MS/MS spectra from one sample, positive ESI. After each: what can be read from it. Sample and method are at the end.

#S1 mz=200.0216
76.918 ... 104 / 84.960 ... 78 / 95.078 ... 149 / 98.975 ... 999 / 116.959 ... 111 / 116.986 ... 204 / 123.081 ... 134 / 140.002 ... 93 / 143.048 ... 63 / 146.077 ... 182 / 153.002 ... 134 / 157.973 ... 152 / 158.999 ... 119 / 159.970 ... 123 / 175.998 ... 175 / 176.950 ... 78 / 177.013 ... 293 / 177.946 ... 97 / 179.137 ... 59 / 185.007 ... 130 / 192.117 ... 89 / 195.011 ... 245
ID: Neutral losses: C3H6 to 157.973. No confident formula. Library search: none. Retention 429 s.

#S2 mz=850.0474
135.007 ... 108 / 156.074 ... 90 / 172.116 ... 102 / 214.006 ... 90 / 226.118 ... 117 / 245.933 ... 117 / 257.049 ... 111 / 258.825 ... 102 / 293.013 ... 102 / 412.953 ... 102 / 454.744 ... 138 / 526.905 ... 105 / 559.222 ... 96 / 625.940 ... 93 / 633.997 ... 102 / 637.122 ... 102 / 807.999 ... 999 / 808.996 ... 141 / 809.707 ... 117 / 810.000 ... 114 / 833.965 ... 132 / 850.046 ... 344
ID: Neutral losses: C3H6 to 807.999. No confident formula. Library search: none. Retention 414 s.

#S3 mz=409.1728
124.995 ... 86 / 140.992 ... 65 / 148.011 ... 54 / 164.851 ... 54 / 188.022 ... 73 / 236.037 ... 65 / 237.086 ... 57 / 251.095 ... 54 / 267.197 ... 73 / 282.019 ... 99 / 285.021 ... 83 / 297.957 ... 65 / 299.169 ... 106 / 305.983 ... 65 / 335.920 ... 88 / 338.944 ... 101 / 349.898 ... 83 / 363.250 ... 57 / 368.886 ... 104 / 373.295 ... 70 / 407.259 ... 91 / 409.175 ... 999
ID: The ion is C21H26N2NaO5+. This ion alone may not settle the call. Retention 444 s.

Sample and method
Organism or sample type: Mus musculus
MS platform: Bruker impact HD (Q-TOF)
Study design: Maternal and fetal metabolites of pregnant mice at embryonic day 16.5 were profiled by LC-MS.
Time: embryonic day 16.5
Dataset: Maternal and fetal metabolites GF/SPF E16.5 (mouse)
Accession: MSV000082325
